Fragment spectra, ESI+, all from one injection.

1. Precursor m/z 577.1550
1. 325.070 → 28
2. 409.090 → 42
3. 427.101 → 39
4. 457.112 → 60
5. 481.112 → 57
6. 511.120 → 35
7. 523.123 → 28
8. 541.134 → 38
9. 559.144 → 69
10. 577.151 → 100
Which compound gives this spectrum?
Mass differences fit H2O to 559.144, 2 H2O to 541.134, 3 H2O to 523.123. Formula candidates: C28H25N4O10+ 0.10. It comes off at 375 s.

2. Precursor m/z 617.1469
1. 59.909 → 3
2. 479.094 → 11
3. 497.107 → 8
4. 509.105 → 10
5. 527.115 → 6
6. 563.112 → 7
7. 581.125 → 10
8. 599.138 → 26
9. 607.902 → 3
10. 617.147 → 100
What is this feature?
Likely Vicenin 2, O=c1cc(-c2ccc(O)cc2)oc2c(C3OC(CO)C(O)C(O)C3O)c(O)c(C3OC(CO)C(O)C(O)C3O)c(O)c12 (C27H30O15, [M+Na]+). Confidence 0.81. It comes off at 307 s.
Annotated peaks: m/z 617.147 precursor; m/z 599.138 C27H28NaO14+ (H2O lost); m/z 527.115 C24H24NaO12+ (C3H6O3 lost); m/z 509.105 C24H22NaO11+; m/z 497.107 C25H21O11+; m/z 479.094 C23H20NaO10+
Ranked candidates for C27H30O15 [M+Na]+: Vicenin 2, O=c1cc(-c2ccc(O)cc2)oc2c(C3OC(CO)C(O)C(O)C3O)c(O)c(C3OC(CO)C(O)C(O)C3O)c(O)c12 0.81; O=c1c(-c2ccc(O)cc2)coc2c(C3OC(CO)C(O)C(O)C3O)c(O)c(C3OC(CO)C(O)C(O)C3O)c(O)c12 0.04; none of these 0.15

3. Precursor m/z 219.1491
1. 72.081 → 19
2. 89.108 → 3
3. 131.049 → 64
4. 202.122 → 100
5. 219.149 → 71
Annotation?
Tentatively Cinnamoyl putrescin, NCCCCNC(=O)C=Cc1ccccc1 (C13H18N2O, [M+H]+). Class: Cinnamic acids and derivatives. Confidence 0.67. It comes off at 374 s.
Annotated peaks: m/z 219.149 precursor; m/z 202.122 C13H16NO+ (NH3 lost); m/z 131.049 C9H7O+ (C4H12N2 lost); m/z 72.081 C4H10N+
Ranked candidates for C13H18N2O [M+H]+: Cinnamoyl putrescin, NCCCCNC(=O)C=Cc1ccccc1 0.67; none of these 0.33

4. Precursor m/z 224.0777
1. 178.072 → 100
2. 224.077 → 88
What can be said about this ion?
C8H10N5O3+; most likely C8H9N5O3 as [M+H]+. No structure assigned. Confidence 0.89. It comes off at 78 s.
Annotated peaks: m/z 224.077 precursor; m/z 178.072 C7H8N5O+ (CH2O2 lost)
Ranked candidates for C8H9N5O3 [M+H]+: 2-[(6-oxo-1,7-dihydropurin-2-yl)amino]propanoic acid, CC(Nc1nc2nc[nH]c2c(=O)[nH]1)C(=O)O 0.20; O=C(O)C(O)CNc1ncnc2nc[nH]c12 (in silico) 0.09; 3-hydroxy-2-(7H-purin-6-ylamino)propanoic acid, O=C(O)C(CO)Nc1ncnc2nc[nH]c12 0.05; none of these 0.66

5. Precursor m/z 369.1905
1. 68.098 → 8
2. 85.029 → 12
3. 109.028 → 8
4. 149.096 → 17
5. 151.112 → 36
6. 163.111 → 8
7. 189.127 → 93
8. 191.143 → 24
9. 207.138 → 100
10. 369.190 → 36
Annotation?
Mass differences fit C6H10O5 to 207.138, C6H12O6 to 189.127. Formula candidates: C19H29O7+ 0.89. Top candidate: [M+H]+ of C19H28O7. Under C19H29O7+: fragment formulas: 207.138 C13H19O2+, 191.143 C13H19O+, 189.127 C13H17O+, 163.111 C11H15O+, 151.112 C10H15O+, 149.096 C10H13O+, 109.028 C6H5O2+, 85.029 C4H5O2+. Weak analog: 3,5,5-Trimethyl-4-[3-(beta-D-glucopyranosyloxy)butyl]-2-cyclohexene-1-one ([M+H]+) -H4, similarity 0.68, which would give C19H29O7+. It comes off at 330 s.

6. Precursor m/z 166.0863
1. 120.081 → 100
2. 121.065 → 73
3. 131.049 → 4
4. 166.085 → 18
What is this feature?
[M+H]+ of C9H11NO2; a weak lead is Phenylalanine, NC(Cc1ccccc1)C(=O)O or something close to it. Confidence 0.55. It comes off at 62 s.
Annotated peaks: m/z 166.085 precursor; m/z 131.049 C9H7O+ (H2O + NH3 lost); m/z 121.065 C8H9O+ (CH3NO lost); m/z 120.081 C8H10N+ (CH2O2 lost)
Ranked candidates for C9H11NO2 [M+H]+: Phenylalanine, NC(Cc1ccccc1)C(=O)O 0.44; none of these 0.56

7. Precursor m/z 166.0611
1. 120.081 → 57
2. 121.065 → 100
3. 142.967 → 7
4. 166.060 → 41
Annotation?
Low-mass fragments fit 121.065 C8H9O+. It comes off at 65 s.

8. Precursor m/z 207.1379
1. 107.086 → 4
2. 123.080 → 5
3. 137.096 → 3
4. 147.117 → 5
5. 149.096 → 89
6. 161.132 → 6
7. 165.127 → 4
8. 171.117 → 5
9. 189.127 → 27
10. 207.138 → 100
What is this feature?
Composition C13H19O2+; not identified further. This scan alone may not settle the call. Confidence 0.98. It comes off at 333 s.
Annotated peaks: m/z 207.138 precursor; m/z 189.127 C13H17O+ (H2O lost); m/z 171.117 C13H15+ (2 H2O lost); m/z 165.127 C11H17O+ (C2H2O lost); m/z 161.132 C12H17+ (CH2O2 lost); m/z 149.096 C10H13O+ (C3H6O lost); m/z 147.117 C11H15+ (C2H4O2 lost); m/z 123.080 C8H11O+ (C5H8O lost); m/z 107.086 C8H11+

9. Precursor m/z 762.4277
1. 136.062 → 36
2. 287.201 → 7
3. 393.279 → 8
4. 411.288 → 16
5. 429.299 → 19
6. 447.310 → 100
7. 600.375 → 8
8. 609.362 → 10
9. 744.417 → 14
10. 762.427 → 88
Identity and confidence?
Mass differences fit H2O to 744.417. Low-mass fragments fit 136.062 C5H6N5+. Often a marker: 136.062 (protonated adenine); isomers are possible. It comes off at 392 s.

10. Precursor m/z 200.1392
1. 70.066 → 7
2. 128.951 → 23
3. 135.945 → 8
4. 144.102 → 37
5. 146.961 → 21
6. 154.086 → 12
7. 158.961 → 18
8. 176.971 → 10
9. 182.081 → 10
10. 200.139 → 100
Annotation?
Reads as inorganic or metal-containing ion. Confidence 0.80. It comes off at 112 s.

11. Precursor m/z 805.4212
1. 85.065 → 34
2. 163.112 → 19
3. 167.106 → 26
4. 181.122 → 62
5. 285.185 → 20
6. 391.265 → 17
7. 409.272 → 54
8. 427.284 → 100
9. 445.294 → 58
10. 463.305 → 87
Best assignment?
C39H65O17+; most likely C39H64O17 as [M+H]+. No structure assigned. Class: Steroids and steroid derivatives. Confidence 0.70. It comes off at 407 s.
Annotated peaks: m/z 463.305 C27H43O6+; m/z 445.294 C27H41O5+; m/z 427.284 C27H39O4+; m/z 409.272 C27H37O3+; m/z 285.185 C19H25O2+; m/z 181.122 C11H17O2+; m/z 167.106 C10H15O2+; m/z 163.112 C11H15O+; m/z 85.065 C5H9O+

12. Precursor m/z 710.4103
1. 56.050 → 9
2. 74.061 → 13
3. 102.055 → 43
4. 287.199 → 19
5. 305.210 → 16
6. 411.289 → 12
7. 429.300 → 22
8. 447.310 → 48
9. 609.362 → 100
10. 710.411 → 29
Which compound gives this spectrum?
Tentative composition C37H60NO12+. Confidence 0.53. It comes off at 410 s.
Annotated peaks: m/z 710.411 precursor; m/z 609.362 C33H53O10+; m/z 447.310 C27H43O5+; m/z 429.300 C27H41O4+; m/z 411.289 C27H39O3+; m/z 305.210 C19H29O3+

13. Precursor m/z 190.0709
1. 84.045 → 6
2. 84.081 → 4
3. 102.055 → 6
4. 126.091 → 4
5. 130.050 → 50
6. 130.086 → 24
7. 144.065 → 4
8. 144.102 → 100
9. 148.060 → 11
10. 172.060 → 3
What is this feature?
Tentatively N-acetyl-dl-glutamic acid, CC(=O)NC(CCC(=O)O)C(=O)O (C7H11NO5, [M+H]+). It comes off at 66 s.

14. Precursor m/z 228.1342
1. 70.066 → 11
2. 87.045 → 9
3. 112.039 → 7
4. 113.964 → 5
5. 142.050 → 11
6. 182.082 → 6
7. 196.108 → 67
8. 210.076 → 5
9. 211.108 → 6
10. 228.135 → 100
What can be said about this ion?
Tentative composition C10H18N3O3+. Confidence 0.76. It comes off at 88 s.
Annotated peaks: m/z 228.135 precursor; m/z 211.108 C10H15N2O3+ (NH3 lost); m/z 196.108 C9H14N3O2+ (CH4O lost); m/z 182.082 C9H12NO3+ (CH6N2 lost); m/z 142.050 C6H8NO3+ (C4H10N2 lost); m/z 112.039 C5H6NO2+; m/z 87.045 C4H7O2+; m/z 70.066 C4H8N+

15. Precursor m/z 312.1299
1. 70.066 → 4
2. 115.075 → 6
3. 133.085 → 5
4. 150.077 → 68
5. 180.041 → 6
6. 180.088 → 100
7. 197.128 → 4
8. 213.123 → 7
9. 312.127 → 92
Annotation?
Mass differences fit C5H8O4 to 180.088, C6H10O5 to 150.077. Formula candidates: C12H18N5O5+ 0.81. Top candidate: [M+H]+ of C12H17N5O5. Under C12H18N5O5+: fragment formulas: 213.123 C10H17N2O3+, 197.128 C10H17N2O2+, 180.088 C7H10N5O+, 150.077 C6H8N5+, 133.085 C6H13O3+, 115.075 C6H11O2+, 70.066 C4H8N+. It comes off at 59 s.

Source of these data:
Organism or sample type: Solanum
Instrument: Q Exactive Plus
Preparation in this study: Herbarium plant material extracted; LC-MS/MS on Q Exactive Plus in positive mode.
Method: positive mode, Q Exactive Plus
Material: herbarium plant specimen
Dataset: RFA Herbarium Solanum samples 2018
